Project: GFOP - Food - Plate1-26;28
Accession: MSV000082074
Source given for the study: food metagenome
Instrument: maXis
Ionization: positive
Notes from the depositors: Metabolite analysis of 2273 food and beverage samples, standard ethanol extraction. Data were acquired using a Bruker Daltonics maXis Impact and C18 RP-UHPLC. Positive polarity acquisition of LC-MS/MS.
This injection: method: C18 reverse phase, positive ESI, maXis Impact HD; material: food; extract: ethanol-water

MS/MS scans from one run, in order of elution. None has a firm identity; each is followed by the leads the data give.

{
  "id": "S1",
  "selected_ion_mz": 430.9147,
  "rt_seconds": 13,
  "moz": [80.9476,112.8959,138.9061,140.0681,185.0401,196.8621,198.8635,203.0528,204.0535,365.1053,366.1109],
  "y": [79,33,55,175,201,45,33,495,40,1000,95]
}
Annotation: Probably not a sample metabolite as such: salt cluster ion, C6H6O12Na7+. A better scan would help confirm this.

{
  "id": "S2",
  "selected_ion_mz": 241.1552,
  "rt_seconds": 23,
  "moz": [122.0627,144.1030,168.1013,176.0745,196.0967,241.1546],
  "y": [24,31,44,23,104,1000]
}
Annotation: Likely formula C12H20N2O3 ([M+H]+, ion C12H21N2O3+).
Fragment ions: 168.1013 C9H14NO2+ (C3H7NO lost) | 196.0967 C10H14NO3+ (C2H7N lost) | 241.1546 C12H21N2O3+ precursor
Structure candidates for C12H20N2O3 [M+H]+, most likely first: 11% Pirbuterol, CC(C)(C)NCC(O)c1ccc(O)c(CO)n1 | 89% not listed

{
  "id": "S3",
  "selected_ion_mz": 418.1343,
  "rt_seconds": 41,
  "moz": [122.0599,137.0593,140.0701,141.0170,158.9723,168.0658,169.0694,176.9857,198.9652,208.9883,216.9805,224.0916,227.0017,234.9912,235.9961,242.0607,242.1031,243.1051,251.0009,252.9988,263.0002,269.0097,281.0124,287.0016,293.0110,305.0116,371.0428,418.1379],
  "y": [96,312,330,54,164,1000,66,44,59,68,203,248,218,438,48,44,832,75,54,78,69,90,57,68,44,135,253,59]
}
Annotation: Likely formula C17H23NO11 ([M+H]+, ion C17H24NO11+). A better scan would help confirm this.
Fragment ions: 122.0599 C7H8NO+ | 137.0593 C8H9O2+ | 140.0701 C7H10NO2+ | 168.0658 C8H10NO3+ | 224.0916 C11H14NO4+ | 242.1031 C11H16NO5+ | 418.1379 C17H24NO11+ precursor

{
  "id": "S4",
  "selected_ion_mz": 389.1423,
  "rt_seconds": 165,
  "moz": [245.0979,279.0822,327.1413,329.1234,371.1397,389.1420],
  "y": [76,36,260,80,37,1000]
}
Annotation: Likely formula C15H26O10 ([M+Na]+, ion C15H26NaO10+). A better scan would help confirm this.
Fragment ions: 327.1413 C14H24NaO7+ (CH2O3 lost) | 329.1234 C15H21O8+ (H5NaO2 lost) | 389.1420 C15H26NaO10+ precursor
Structure candidates for C15H26O10 [M+Na]+, most likely first: 34% CC(C)OC1OC(COC(=O)CC(C)(O)CC(=O)O)C(O)C(O)C1O | 9% CC(C)OC1OC(CO)C(OC(=O)CC(C)(O)CC(=O)O)C(O)C1O | 57% not listed

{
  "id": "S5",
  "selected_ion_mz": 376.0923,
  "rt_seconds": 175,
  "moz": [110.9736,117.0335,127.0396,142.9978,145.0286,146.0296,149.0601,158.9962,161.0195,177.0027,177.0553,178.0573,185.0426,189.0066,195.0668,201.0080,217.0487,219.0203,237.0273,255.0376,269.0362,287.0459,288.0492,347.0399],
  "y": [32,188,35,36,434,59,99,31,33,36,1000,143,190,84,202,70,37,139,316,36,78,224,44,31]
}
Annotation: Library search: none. No formula scored well.

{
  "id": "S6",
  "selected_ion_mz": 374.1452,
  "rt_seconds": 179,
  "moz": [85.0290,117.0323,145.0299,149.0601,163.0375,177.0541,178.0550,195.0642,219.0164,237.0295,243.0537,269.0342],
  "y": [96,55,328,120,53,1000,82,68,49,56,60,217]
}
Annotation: Likely formula C16H20O9 ([M+NH4]+, ion C16H24NO9+). Another ion of the same compound would help confirm this.
Fragment ions: 85.0290 C4H5O2+ | 149.0601 C9H9O2+ | 177.0541 C10H9O3+ | 195.0642 C10H11O4+

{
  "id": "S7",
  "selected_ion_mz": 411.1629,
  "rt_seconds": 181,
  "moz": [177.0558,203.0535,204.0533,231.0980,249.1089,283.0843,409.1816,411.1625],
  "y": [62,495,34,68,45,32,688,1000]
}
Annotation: Likely formula C18H28O9 ([M+Na]+, ion C18H28NaO9+).

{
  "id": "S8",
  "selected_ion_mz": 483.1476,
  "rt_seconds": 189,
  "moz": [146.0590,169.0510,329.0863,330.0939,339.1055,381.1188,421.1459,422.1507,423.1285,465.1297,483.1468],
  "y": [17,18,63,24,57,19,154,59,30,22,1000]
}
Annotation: Ion formula probably C20H28NaO12+. A better scan would help confirm this.
Fragment ions: 329.0863 C14H17O9+ | 330.0939 C14H18O9+• | 339.1055 C14H20NaO8+ | 381.1188 C18H21O9+ | 421.1459 C19H26NaO9+ (CH2O3 lost) | 423.1285 C20H23O10+ (H5NaO2 lost) | 483.1468 C20H28NaO12+ precursor
Structure candidates for C20H28O12 [M+Na]+, most likely first: 7% Apiopaeonoside, COc1ccc(C(C)=O)c(OC2OC(COC3OCC(O)(CO)C3O)C(O)C(O)C2O)c1 | 3% Paeonolide, COc1ccc(C(C)=O)c(OC2OC(COC3OCC(O)C(O)C3O)C(O)C(O)C2O)c1 | 90% not listed

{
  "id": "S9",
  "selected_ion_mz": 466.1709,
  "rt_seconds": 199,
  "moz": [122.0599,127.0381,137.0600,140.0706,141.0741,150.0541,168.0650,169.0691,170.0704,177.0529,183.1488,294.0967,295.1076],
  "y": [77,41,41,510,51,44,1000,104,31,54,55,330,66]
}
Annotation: Ion formula probably C22H28NO10+.
Fragment ions: 122.0599 C7H8NO+ | 127.0381 C6H7O3+ | 137.0600 C8H9O2+ | 140.0706 C7H10NO2+ | 150.0541 C8H8NO2+ | 168.0650 C8H10NO3+ | 294.0967 C14H16NO6+
Structure candidates for C22H27NO10 [M+H]+, most likely first: 10% CC(=O)OCC1OC(OC(C)=O)C(NC(=O)Cc2ccccc2)C(OC(C)=O)C1OC(C)=O | 9% CC(=O)NC1C(OC(=O)Cc2ccccc2)OC(COC(C)=O)C(OC(C)=O)C1OC(C)=O | 8% CC(=O)NC1C(Oc2ccccc2C(C)=O)OC(COC(C)=O)C(OC(C)=O)C1OC(C)=O | 5% CC(=O)NC1C(Oc2cccc(C(C)=O)c2)OC(COC(C)=O)C(OC(C)=O)C1OC(C)=O | 4% CC(=O)NC1C(OCc2ccc(C=O)cc2)OC(COC(C)=O)C(OC(C)=O)C1OC(C)=O | 64% not listed

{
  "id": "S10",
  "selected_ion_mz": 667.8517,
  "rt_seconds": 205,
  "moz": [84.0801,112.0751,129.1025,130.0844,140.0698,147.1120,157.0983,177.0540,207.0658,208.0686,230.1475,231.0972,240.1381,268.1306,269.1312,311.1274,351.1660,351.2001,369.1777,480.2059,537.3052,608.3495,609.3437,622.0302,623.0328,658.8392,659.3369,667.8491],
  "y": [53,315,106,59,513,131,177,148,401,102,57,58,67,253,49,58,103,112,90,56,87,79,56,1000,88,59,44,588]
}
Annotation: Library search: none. No formula scored well. Low-mass fragments fit 129.1025 C6H13N2O+, 84.0801 C5H10N+.

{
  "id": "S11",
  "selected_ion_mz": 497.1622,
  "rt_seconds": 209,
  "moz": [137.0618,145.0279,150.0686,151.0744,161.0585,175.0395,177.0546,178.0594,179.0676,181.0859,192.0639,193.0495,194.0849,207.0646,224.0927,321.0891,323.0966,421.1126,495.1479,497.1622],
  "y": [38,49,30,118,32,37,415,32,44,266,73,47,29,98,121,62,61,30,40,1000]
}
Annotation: Ion formula probably C21H30NaO12+. A better scan would help confirm this.
Fragment ions: 145.0279 C9H5O2+ | 151.0744 C9H11O2+ | 175.0395 C10H7O3+ | 177.0546 C10H9O3+ | 179.0676 C8H12NaO3+ | 181.0859 C10H13O3+ | 193.0495 C10H9O4+ | 207.0646 C11H11O4+ | 323.0966 C12H19O10+ | 497.1622 C21H30NaO12+ precursor

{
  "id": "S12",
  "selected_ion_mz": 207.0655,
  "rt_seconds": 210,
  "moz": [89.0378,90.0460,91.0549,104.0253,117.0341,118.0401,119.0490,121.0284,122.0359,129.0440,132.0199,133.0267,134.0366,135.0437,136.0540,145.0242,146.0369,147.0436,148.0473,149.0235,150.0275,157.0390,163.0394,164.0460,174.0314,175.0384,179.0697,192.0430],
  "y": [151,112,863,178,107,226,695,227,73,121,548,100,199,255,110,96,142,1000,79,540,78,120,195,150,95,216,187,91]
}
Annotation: Likely Sinapic acid, COc1cc(C=CC(=O)O)cc(OC)c1O (C11H12O5, [M+H-H2O]+).
Fragment ions: 89.0378 C7H5+ | 90.0460 C7H6+• | 91.0549 C7H7+ benzyl/tropylium | 104.0253 C7H4O+• | 117.0341 C8H5O+ (C3H6O3 lost) | 119.0490 C8H7O+ (C3H4O3 lost) | 121.0284 C7H5O2+ (C4H6O2 lost) | 134.0366 C8H6O2+• | 135.0437 C8H7O2+ (C3H4O2 lost) | 146.0369 C9H6O2+• | 147.0436 C9H7O2+ coumaroyl acylium | 149.0235 C8H5O3+ (C3H6O lost) | 163.0394 C9H7O3+ caffeoyl acylium | 164.0460 C9H8O3+• | 175.0384 C10H7O3+ (CH4O lost) | 179.0697 C10H11O3+ (CO lost)
Structure candidates for C11H12O5 [M+H-H2O]+, most likely first: 81% Sinapic acid, COc1cc(C=CC(=O)O)cc(OC)c1O | 19% not listed

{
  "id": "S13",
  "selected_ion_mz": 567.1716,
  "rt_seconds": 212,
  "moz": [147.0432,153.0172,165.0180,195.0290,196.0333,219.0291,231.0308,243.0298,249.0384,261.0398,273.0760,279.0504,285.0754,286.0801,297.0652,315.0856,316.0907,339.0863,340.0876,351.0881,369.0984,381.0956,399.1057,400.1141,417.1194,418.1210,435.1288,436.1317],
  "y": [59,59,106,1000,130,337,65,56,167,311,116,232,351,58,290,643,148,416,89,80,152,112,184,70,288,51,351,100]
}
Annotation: Tentatively O=C1CC(c2ccc(O)cc2)Oc2cc(O)c(C3OC(CO)C(O)C(O)C3OC3OCC(O)C(O)C3O)c(O)c21 or a related isomer (C26H30O14, [M+H]+).
Fragment ions: 147.0432 C9H7O2+ | 165.0180 C8H5O4+ | 195.0290 C9H7O5+ | 219.0291 C11H7O5+ | 243.0298 C13H7O5+ | 249.0384 C12H9O6+ | 261.0398 C13H9O6+ | 273.0760 C15H13O5+ | 279.0504 C13H11O7+ | 285.0754 C16H13O5+ | 315.0856 C17H15O6+ | 339.0863 C19H15O6+ | 369.0984 C20H17O7+ | 417.1194 C21H21O9+ | 435.1288 C21H23O10+

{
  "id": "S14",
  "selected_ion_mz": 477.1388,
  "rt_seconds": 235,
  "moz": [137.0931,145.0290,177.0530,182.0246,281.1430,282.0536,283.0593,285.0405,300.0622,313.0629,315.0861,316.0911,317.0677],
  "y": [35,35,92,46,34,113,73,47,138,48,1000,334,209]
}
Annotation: Likely cirsimarin, COc1cc2oc(-c3ccc(OC4OC(CO)C(O)C(O)C4O)cc3)cc(=O)c2c(O)c1OC or a close isomer (C23H24O11, [M+H]+).
Fragment ions: 283.0593 C16H11O5+ | 285.0405 C15H9O6+ | 300.0622 C16H12O6+• | 315.0861 C17H15O6+

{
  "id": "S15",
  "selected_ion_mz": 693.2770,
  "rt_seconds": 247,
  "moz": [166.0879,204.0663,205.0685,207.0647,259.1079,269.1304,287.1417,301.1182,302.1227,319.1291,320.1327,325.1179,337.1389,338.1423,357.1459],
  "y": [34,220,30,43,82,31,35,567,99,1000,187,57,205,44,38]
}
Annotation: Ion formula probably C35H41N4O11+.
Fragment ions: 204.0663 C11H10NO3+ | 207.0647 C11H11O4+ | 259.1079 C14H15N2O3+ | 301.1182 C16H17N2O4+ | 319.1291 C16H19N2O5+ | 325.1179 C18H17N2O4+ | 337.1389 C16H21N2O6+

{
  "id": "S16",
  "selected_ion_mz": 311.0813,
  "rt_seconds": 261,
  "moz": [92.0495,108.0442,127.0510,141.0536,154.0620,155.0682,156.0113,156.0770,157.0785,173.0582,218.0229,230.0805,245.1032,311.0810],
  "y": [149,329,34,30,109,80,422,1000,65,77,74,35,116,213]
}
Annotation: Likely Sulfadimethoxine, COc1cc(NS(=O)(=O)c2ccc(N)cc2)nc(OC)n1 (C12H14N4O4S, [M+H]+).
Fragment ions: 92.0495 C6H6N+ | 108.0442 C6H6NO+ | 154.0620 C6H8N3O2+ | 156.0113 C6H6NO2S+ | 156.0770 C6H10N3O2+ | 218.0229 C6H8N3O4S+ (C6H7N lost) | 245.1032 C12H13N4O2+ (H2O2S lost) | 311.0810 C12H15N4O4S+ precursor
Structure candidates for C12H14N4O4S [M+H]+, most likely first: 79% Sulfadimethoxine, COc1cc(NS(=O)(=O)c2ccc(N)cc2)nc(OC)n1 | 9% sulphamoprine, COc1cc(OC)nc(NS(=O)(=O)c2ccc(N)cc2)n1 | 5% Sulfadoxine, COc1ncnc(NS(=O)(=O)c2ccc(N)cc2)c1OC | 7% not listed

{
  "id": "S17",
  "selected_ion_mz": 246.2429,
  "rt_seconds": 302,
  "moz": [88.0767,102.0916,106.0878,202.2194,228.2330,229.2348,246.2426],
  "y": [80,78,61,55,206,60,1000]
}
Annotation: Composition C14H32NO2+; not identified further. A better scan would help confirm this.
Fragment ions: 102.0916 C5H12NO+ | 228.2330 C14H30NO+ (H2O lost) | 246.2426 C14H32NO2+ precursor
Structure candidates, most likely first: 16% Myristic acid, CCCCCCCCCCCCCC(=O)O as [M+NH4]+ | 4% 2-[decyl(2-hydroxyethyl)amino]ethanol, CCCCCCCCCCN(CCO)CCO as [M+H]+ | 80% not listed

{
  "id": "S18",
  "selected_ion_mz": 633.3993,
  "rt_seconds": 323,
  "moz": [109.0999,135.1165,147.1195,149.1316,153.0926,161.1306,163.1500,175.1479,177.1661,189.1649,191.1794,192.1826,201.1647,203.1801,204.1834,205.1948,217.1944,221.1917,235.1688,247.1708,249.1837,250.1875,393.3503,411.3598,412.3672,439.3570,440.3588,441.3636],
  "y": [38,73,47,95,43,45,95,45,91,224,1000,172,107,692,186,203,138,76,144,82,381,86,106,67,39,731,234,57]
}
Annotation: Likely Calenduloside E, CC1(C)CCC2(C(=O)O)CCC3(C)C(=CCC4C5(C)CCC(OC6OC(C(=O)O)C(O)C(O)C6O)C(C)(C)C5CCC43C)C2C1 or a close isomer (C36H56O9, [M+H]+).
Fragment ions: 135.1165 C10H15+ | 149.1316 C11H17+ | 175.1479 C13H19+ | 191.1794 C14H23+ | 201.1647 C15H21+ | 203.1801 C15H23+ | 205.1948 C15H25+ | 217.1944 C16H25+ | 235.1688 C15H23O2+ | 393.3503 C29H45+ | 439.3570 C30H47O2+
Structure candidates for C36H56O9 [M+H]+, most likely first: 79% Calenduloside E, CC1(C)CCC2(C(=O)O)CCC3(C)C(=CCC4C5(C)CCC(OC6OC(C(=O)O)C(O)C(O)C6O)C(C)(C)C5CCC43C)C2C1 | 4% CC1CCC2(C(=O)O)CCC3(C)C(=CCC4C5(C)CCC(OC(=O)C(O)C(O)C(O)C(O)C=O)C(C)(C)C5CCC43C)C2C1C | 17% not listed

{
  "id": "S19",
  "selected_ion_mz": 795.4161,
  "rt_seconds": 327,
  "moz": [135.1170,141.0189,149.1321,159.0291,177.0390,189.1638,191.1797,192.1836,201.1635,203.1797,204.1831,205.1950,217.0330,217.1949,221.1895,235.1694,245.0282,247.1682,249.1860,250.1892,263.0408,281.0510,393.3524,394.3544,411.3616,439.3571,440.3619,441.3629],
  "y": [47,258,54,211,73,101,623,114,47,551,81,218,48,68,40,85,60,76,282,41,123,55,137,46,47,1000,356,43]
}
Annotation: Likely formula C41H62O15 ([M+H]+, ion C41H63O15+).
Fragment ions: 135.1170 C10H15+ | 141.0189 C6H5O4+ | 149.1321 C11H17+ | 159.0291 C6H7O5+ | 177.0390 C6H9O6+ | 189.1638 C14H21+ | 191.1797 C14H23+ | 201.1635 C15H21+ | 203.1797 C15H23+ | 205.1950 C15H25+ | 217.1949 C16H25+ | 221.1895 C15H25O+ | 235.1694 C15H23O2+ | 245.0282 C9H9O8+ | 249.1860 C16H25O2+ | 263.0408 C9H11O9+ | 281.0510 C9H13O10+ | 393.3524 C29H45+ | 411.3616 C29H47O+ | 439.3571 C30H47O2+
Structure candidates for C41H62O15 [M+H]+, most likely first: 58% Betavulgaroside IV, CC1(C)CCC2(C(=O)O)CCC3(C)C(=CCC4C5(C)CCC(OC6OC(C(=O)O)C(O)C(OC(OCC(=O)O)C(O)C(=O)O)C6O)C(C)(C)C5CCC43C)C2C1 | 42% not listed
